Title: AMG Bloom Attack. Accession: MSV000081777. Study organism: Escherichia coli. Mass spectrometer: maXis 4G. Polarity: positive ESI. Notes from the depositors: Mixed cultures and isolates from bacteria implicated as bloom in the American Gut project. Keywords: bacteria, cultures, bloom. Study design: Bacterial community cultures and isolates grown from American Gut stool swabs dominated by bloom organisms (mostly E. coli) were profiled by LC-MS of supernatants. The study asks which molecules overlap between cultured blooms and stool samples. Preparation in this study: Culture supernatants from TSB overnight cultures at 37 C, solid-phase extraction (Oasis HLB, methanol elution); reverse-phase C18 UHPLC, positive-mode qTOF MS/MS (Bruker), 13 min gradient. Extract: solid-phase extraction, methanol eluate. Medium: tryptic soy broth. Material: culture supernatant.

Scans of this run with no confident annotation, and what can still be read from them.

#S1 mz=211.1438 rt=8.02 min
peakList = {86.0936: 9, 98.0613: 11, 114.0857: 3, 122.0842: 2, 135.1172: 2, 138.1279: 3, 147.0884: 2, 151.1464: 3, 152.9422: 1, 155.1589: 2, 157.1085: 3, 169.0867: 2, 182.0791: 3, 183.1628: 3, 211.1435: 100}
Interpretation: Likely formula C11H18N2O2 ([M+H]+, ion C11H19N2O2+).

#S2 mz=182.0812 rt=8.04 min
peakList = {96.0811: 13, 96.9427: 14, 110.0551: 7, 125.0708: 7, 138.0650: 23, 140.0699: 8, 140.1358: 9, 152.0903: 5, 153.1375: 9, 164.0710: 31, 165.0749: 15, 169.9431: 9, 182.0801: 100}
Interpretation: Likely formula C9H11NO3 ([M+H]+, ion C9H12NO3+).

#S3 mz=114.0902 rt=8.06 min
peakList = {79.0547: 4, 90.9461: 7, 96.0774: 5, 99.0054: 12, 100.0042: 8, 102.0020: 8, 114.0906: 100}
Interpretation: Best ion formula, uncertain: C6H12NO+. A better scan would help confirm this.

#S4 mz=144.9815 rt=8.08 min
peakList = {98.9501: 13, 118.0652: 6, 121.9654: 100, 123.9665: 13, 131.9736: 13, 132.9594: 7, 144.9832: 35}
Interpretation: Best ion formula, uncertain: C5H2N2NaS+. A better scan would help confirm this. Much of the strong signal is not assigned to this ion.

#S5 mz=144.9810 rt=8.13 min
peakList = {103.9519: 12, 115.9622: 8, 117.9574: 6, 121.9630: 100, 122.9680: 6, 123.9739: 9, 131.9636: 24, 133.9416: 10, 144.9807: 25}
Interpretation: Likely inorganic or metal-containing ion. (p = 0.80)

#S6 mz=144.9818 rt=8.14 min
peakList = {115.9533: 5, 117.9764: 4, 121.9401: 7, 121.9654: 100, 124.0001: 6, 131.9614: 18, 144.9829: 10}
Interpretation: Likely inorganic or metal-containing ion. (p = 0.80)

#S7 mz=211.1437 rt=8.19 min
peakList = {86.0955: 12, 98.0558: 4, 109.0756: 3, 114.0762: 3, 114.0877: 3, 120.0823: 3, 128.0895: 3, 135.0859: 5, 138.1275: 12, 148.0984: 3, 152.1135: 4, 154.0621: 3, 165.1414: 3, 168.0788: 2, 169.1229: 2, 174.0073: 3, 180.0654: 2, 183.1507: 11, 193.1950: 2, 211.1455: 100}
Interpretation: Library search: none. Formula: undetermined. Fragments with one fitting formula: 169.1229 C10H17O2+, 138.1275 C9H16N+, 109.0756 C6H9N2+, 86.0955 C5H12N+. Possible markers: 86.0955 (leucine or isoleucine immonium).

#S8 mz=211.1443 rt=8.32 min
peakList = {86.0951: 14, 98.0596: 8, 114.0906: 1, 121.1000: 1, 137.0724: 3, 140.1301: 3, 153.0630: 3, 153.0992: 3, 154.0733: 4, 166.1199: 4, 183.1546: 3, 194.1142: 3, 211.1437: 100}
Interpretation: Likely formula C11H18N2O2 ([M+H]+, ion C11H19N2O2+). (p = 0.87).
Fragment ions: m/z 86.0951 C5H12N+; m/z 98.0596 C5H8NO+; m/z 114.0906 C6H12NO+ loss of C5H7NO; m/z 121.1000 C9H13+ loss of C2H6N2O2; m/z 166.1199 C10H16NO+ loss of CH3NO; m/z 211.1437 C11H19N2O2+ precursor
Candidates for C11H18N2O2 [M+H]+, with the chance of each: Cyclo(proline-leucine), CC(C)CC1NC(=O)C2CCCN2C1=O (0.16); none of these (0.84)

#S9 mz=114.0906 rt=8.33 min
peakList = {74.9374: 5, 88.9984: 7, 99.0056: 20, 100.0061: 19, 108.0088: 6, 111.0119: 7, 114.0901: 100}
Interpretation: Best ion formula, uncertain: C6H12NO+. A better scan would help confirm this.

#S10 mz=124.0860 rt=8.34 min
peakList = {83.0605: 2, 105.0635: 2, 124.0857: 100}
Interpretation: Composition C6H10N3+; not identified further. A better scan would help confirm this. (p = 0.96).
Fragment ions: m/z 83.0605 C4H7N2+ loss of C2H3N; m/z 124.0857 C6H10N3+ precursor

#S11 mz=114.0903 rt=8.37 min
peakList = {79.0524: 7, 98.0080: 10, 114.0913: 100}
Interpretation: Composition C6H12NO+; not identified further. A better scan would help confirm this.

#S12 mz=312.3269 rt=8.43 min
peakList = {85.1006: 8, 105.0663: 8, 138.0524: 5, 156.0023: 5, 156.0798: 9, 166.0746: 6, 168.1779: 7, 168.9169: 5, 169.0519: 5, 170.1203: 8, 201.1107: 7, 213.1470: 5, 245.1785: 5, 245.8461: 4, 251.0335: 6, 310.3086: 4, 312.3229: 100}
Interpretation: Best ion formula, uncertain: C20H42NO+. A better scan would help confirm this.

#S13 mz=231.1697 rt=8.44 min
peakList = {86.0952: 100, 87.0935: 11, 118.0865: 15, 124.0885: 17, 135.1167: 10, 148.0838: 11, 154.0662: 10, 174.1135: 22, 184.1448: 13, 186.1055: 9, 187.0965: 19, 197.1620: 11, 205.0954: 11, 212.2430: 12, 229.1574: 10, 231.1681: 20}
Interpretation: [M+H]+ of C11H22N2O3; probably ValylIsoleucine, CCC(C)C(NC(=O)C(N)C(C)C)C(=O)O or a near isomer. Class: Carboxylic acids and derivatives. A better scan would help confirm this. (p = 0.71).
Fragment ions: m/z 86.0952 C5H12N+; m/z 118.0865 C5H12NO2+; m/z 135.1167 C10H15+ loss of CH8N2O3; m/z 231.1681 C11H23N2O3+ precursor

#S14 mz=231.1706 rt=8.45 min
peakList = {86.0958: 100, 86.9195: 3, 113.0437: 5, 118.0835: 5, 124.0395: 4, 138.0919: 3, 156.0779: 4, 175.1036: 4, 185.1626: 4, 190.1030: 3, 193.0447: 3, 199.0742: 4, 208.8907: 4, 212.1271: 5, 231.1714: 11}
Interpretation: [M+H]+ of C11H22N2O3; probably ValylIsoleucine, CCC(C)C(NC(=O)C(N)C(C)C)C(=O)O or a near isomer. A better scan would help confirm this. (p = 0.72).
Fragment ions: m/z 86.0958 C5H12N+; m/z 124.0395 C6H6NO2+; m/z 185.1626 C10H21N2O+ loss of CH2O2; m/z 231.1714 C11H23N2O3+ precursor

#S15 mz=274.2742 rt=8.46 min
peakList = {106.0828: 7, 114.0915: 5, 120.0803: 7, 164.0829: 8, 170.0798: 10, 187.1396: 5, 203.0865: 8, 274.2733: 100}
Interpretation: Best ion formula, uncertain: C16H36NO2+. A better scan would help confirm this.

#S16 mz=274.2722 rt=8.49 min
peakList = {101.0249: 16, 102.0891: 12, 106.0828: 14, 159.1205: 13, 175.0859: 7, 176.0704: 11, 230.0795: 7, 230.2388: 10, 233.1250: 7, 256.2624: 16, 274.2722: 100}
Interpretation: Composition C16H36NO2+; not identified further. A better scan would help confirm this.
